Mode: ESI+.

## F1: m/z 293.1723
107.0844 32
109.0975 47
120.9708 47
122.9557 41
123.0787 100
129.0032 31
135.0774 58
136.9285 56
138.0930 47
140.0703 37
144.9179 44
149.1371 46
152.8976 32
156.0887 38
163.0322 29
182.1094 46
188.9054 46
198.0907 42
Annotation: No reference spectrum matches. No formula scored well. Retention time: 1532 s.

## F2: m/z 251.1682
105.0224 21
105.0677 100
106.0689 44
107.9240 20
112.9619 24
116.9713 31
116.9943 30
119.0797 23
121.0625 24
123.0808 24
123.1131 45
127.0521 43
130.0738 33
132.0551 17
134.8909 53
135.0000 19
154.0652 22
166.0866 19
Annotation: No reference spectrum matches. No formula scored well. Retention time: 1533 s.

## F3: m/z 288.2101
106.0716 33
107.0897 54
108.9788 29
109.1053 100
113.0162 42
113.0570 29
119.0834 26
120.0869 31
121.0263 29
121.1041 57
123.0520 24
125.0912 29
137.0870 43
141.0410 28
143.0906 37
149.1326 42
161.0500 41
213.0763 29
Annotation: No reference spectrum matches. No formula scored well. Retention time: 1534 s.

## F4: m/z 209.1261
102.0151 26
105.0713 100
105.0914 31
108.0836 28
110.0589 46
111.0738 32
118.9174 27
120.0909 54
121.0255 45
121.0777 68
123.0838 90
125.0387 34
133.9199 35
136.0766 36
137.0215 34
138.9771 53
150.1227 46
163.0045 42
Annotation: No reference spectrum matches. No formula scored well. By mass alone: 105.0914 C5H13O2+. Retention time: 1535 s.

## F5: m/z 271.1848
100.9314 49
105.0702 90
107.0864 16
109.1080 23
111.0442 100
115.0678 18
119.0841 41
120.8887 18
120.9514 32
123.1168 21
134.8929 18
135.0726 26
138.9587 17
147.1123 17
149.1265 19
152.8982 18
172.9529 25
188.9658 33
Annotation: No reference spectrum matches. No formula scored well. By mass alone: 123.1168 C9H15+. Retention time: 1537 s.

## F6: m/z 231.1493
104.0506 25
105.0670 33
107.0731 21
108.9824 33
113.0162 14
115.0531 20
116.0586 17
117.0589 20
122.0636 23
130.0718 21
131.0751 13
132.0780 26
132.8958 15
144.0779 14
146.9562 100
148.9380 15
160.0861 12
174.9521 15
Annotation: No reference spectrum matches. No formula scored well. Retention time: 1539 s.

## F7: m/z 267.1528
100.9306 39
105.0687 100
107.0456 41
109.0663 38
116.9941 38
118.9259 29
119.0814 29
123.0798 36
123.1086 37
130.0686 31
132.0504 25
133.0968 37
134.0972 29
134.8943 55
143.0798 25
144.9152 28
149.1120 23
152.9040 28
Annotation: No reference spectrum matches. No formula scored well. By mass alone: 133.0968 C5H13N2O2+. Retention time: 1540 s.

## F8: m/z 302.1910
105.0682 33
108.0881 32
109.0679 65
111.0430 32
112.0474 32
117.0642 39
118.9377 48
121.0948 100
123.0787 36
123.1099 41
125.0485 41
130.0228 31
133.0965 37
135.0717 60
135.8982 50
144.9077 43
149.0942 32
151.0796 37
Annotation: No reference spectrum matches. No formula scored well. Retention time: 1544 s.

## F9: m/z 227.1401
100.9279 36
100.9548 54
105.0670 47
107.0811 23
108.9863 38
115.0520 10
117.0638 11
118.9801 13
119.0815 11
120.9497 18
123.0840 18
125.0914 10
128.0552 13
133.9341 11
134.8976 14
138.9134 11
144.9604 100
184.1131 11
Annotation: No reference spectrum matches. No formula scored well. By mass alone: 119.0815 C4H11N2O2+, 107.0811 C3H11N2O2+. Retention time: 1545 s.

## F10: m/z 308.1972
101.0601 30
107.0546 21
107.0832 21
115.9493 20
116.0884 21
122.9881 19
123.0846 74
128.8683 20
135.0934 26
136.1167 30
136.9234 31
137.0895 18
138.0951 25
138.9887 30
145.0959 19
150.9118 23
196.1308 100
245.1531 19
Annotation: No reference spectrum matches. No formula scored well. By mass alone: 101.0601 C5H9O2+. Retention time: 1546 s.

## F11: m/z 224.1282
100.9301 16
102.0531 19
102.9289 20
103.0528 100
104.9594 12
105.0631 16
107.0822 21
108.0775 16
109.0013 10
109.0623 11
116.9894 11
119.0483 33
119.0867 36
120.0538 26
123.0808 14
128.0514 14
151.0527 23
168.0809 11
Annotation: Tentative composition C12H18NO3+. This scan alone may not settle the call. Much of the strong signal is not assigned to this ion. Retention time: 1548 s.

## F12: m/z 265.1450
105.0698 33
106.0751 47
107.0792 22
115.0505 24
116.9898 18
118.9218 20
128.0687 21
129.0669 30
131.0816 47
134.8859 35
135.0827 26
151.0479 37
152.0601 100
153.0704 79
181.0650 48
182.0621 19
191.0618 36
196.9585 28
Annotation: Tentative composition C15H21O4+. This scan alone may not settle the call. Much of the strong signal is not assigned to this ion. Retention time: 1549 s.

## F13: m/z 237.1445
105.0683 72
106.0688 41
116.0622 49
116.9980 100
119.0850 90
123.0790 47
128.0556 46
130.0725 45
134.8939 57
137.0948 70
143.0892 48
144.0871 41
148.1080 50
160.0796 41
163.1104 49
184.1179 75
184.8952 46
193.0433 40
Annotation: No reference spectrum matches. No formula scored well. Retention time: 1550 s.

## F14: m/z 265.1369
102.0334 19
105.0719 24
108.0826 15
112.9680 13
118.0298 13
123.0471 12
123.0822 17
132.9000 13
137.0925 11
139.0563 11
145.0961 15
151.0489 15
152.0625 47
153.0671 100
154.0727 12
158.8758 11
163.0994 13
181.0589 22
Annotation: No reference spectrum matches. No formula scored well. By mass alone: 102.0334 C7H4N+. Retention time: 1554 s.

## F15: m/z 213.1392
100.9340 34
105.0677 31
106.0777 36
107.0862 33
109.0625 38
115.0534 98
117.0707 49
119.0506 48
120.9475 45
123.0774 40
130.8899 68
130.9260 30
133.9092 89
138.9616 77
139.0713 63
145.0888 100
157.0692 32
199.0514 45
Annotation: Fragments: 117.0707 C9H9+, 115.0534 C9H7+. Tentative composition C14H17N2+. Much of the strong signal is not assigned to this ion. Retention time: 1555 s.

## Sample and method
Listed for the study as a whole: rat, mouse
Mass spectrometer: 6530 QTOF/MS
Preparation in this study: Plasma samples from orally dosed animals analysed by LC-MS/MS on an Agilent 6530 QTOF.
Material: plasma
Time: 1 h
Data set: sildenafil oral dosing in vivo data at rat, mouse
